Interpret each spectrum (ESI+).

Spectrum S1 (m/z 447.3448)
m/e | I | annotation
67.0488 | 10 | 
69.0644 | 10 | 
77.0352 | 29 | 
79.0490 | 27 | 
81.0648 | 39 | 
91.0514 | 60 | 
93.0658 | 60 | 
95.0822 | 28 | 
105.0666 | 27 | 
107.0835 | 10 | 
109.0639 | 57 | C7H9O+
117.0697 | 10 | C9H9+
119.0842 | 18 | C9H11+
121.0640 | 27 | C8H9O+
123.0784 | 29 | 
129.0676 | 9 | 
135.0802 | 14 | C9H11O+
137.0589 | 100 | C8H9O2+
138.0668 | 15 | 
139.0761 | 26 | C8H11O2+
147.0813 | 14 | C10H11O+
149.0607 | 35 | C9H9O2+
151.0760 | 90 | C9H11O2+
152.0786 | 9 | 
159.0789 | 10 | 
161.0593 | 17 | C10H9O2+
165.0569 | 17 | 
167.0714 | 84 | C9H11O3+
168.0779 | 9 | 
175.0755 | 18 | C11H11O2+
177.0575 | 10 | 
178.0636 | 11 | 
189.0878 | 14 | 
191.0710 | 26 | C11H11O3+
192.0792 | 14 | 
205.0873 | 14 | C12H13O3+
Tentative composition C28H47O4+. Retention 6.2 min.

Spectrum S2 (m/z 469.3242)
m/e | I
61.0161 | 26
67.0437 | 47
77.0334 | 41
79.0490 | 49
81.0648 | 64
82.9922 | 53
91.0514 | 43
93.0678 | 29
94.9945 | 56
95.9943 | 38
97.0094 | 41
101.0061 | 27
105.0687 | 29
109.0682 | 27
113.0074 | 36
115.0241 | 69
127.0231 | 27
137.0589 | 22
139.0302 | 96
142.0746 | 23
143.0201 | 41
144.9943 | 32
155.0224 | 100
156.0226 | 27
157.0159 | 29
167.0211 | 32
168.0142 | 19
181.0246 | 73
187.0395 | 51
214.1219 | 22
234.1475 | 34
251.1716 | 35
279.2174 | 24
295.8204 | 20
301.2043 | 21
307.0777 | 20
Tentative composition C28H46NaO4+. Another ion of the same compound would help confirm this. Some main peaks are unassigned, so the spectrum may be mixed. Retention 6.2 min.

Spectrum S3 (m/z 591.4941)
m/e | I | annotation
65.0332 | 13 | 
67.0488 | 55 | 
69.0644 | 14 | 
71.0788 | 11 | 
77.0334 | 27 | 
79.0508 | 66 | 
80.0510 | 6 | 
81.0648 | 100 | 
83.0817 | 16 | 
85.0989 | 8 | 
91.0514 | 48 | 
93.0678 | 89 | 
94.0693 | 8 | 
95.0822 | 74 | 
96.0865 | 5 | 
97.0981 | 7 | 
105.0687 | 32 | 
107.0814 | 47 | 
109.1002 | 33 | C8H13+
110.1007 | 7 | 
115.0439 | 5 | 
117.0675 | 14 | 
119.0842 | 21 | 
121.0978 | 31 | 
123.1170 | 8 | C9H15+
131.0839 | 24 | 
133.0993 | 16 | 
135.1111 | 16 | 
145.1003 | 10 | C11H13+
147.1160 | 11 | C11H15+
149.1332 | 8 | C11H17+
159.1176 | 9 | C12H15+
161.1346 | 6 | 
173.1316 | 5 | C13H17+
226.0871 | 6 | 
243.2099 | 6 | 
Tentative composition C35H68NaO5+. This spectrum alone may not be enough to confirm it. Retention 6.2 min.

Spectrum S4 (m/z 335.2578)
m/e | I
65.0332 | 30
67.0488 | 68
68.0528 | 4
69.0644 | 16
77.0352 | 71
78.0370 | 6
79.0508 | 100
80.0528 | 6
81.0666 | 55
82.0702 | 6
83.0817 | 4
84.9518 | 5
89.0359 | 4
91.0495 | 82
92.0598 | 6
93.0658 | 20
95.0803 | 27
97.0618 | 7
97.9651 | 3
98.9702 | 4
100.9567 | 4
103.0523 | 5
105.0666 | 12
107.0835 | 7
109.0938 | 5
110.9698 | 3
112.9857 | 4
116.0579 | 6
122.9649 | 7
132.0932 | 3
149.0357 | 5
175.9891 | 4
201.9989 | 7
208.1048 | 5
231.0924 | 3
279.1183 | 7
Ion C21H35O3+, likely [M+H]+ of C21H34O3; structure open. Some main peaks are unassigned, so the spectrum may be mixed. Retention 6.2 min.

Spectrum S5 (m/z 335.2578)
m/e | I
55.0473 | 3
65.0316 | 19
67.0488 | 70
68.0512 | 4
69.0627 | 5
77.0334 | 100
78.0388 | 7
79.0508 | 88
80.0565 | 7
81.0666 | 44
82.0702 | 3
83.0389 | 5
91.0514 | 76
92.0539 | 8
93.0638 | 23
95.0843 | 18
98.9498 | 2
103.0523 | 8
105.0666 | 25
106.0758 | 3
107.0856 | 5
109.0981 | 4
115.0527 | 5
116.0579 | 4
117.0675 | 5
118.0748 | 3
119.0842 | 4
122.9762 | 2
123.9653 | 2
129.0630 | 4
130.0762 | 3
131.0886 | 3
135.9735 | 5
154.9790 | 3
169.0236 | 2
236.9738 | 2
Ion C21H35O3+, likely [M+H]+ of C21H34O3; structure open. Some main peaks are unassigned, so the spectrum may be mixed. Retention 6.3 min.

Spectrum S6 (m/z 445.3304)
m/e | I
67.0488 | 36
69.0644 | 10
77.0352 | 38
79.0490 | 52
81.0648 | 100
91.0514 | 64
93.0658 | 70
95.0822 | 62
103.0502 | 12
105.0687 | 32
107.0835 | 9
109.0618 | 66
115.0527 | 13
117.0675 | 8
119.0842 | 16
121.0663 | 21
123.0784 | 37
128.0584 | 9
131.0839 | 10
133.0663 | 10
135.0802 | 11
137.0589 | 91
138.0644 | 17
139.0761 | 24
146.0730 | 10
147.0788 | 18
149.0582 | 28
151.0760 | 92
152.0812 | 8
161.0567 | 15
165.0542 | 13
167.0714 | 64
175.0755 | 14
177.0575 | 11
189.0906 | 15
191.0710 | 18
Tentative composition C28H45O4+. This spectrum alone may not be enough to confirm it. Some main peaks are unassigned, so the spectrum may be mixed. Retention 6.3 min.

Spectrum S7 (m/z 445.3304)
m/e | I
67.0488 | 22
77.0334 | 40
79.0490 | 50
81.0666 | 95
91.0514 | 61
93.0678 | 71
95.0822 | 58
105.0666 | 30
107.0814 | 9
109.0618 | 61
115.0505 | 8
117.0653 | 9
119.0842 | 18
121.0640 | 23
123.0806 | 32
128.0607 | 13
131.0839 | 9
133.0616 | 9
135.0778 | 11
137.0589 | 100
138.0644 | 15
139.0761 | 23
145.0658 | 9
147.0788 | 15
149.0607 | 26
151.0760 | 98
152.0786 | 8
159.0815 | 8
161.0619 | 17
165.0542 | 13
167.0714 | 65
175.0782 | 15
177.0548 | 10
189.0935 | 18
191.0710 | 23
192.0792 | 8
Tentative composition C28H45O4+. Some main peaks are unassigned, so the spectrum may be mixed. Retention 6.3 min.

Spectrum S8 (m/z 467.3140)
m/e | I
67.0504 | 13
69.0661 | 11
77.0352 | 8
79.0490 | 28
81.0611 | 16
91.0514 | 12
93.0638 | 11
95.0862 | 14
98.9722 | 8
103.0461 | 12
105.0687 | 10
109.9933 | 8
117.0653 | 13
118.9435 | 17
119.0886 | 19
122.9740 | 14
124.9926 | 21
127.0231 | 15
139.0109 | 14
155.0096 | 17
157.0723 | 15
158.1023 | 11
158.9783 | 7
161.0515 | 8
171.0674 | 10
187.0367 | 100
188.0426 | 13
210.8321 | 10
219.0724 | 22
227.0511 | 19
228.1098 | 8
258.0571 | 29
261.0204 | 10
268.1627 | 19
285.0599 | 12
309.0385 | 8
Unknown. Retention 6.4 min.

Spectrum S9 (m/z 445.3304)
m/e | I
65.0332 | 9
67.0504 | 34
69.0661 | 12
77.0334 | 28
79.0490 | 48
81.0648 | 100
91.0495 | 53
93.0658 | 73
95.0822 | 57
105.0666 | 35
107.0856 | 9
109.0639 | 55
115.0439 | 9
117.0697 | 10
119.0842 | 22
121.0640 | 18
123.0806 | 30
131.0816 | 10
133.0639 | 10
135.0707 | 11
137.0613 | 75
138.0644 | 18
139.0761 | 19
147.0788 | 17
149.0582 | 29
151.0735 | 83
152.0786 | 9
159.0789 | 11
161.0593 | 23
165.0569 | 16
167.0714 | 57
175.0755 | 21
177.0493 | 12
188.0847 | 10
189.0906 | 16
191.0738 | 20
Tentative composition C28H45O4+. Some main peaks are unassigned, so the spectrum may be mixed. Retention 6.4 min.

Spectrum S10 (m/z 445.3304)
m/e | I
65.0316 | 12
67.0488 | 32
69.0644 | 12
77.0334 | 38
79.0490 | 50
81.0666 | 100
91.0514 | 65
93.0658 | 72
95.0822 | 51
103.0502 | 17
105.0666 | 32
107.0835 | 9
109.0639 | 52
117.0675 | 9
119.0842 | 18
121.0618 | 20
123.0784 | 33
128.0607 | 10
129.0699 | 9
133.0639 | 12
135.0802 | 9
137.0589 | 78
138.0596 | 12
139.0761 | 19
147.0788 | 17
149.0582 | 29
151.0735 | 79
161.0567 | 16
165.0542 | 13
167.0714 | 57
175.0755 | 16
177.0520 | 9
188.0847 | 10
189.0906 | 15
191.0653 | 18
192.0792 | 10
No annotation. Retention 6.5 min.

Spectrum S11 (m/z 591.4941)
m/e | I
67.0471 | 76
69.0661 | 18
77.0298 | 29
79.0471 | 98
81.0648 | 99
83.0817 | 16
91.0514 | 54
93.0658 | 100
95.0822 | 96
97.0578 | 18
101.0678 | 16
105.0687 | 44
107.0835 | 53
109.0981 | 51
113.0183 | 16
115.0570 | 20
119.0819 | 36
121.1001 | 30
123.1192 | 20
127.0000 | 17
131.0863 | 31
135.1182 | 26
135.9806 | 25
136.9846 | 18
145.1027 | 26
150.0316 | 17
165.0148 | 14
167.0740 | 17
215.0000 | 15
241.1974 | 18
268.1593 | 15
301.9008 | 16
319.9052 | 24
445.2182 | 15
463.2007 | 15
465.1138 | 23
Tentative composition C37H67O5+. Some main peaks are unassigned, so the spectrum may be mixed. Retention 6.5 min.

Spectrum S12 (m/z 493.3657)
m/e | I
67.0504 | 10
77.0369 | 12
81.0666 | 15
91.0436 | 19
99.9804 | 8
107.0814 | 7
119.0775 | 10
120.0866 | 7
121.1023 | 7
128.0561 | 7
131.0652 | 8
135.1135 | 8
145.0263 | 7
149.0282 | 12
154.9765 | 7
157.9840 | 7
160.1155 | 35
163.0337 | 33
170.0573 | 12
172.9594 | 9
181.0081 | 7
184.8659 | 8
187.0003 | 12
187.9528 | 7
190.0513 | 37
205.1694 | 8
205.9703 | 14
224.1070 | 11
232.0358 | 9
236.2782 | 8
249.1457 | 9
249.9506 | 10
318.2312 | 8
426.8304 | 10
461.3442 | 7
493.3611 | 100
Precursor loses CH4O to 461.3442. Retention 6.5 min.

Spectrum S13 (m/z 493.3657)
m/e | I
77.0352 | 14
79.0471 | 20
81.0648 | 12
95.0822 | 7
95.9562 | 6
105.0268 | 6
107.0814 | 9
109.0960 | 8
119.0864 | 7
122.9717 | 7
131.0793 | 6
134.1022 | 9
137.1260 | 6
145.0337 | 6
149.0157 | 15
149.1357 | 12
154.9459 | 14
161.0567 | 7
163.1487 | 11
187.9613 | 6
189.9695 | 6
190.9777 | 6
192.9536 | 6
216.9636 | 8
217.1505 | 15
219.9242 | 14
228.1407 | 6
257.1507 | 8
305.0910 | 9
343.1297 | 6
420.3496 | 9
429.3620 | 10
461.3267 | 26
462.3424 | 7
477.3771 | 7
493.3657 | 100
No annotation. Retention 6.5 min.

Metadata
Organism or sample type: Tasmannia piperita
Instrument: Xevo G2 XS Tof
Preparation in this study: Plant extract analysed by UPLC-QTOF (Xevo G2 XS) in data-dependent acquisition mode.
Run details: material: plant extract; method: collision energy ramp 45-60 V
Project: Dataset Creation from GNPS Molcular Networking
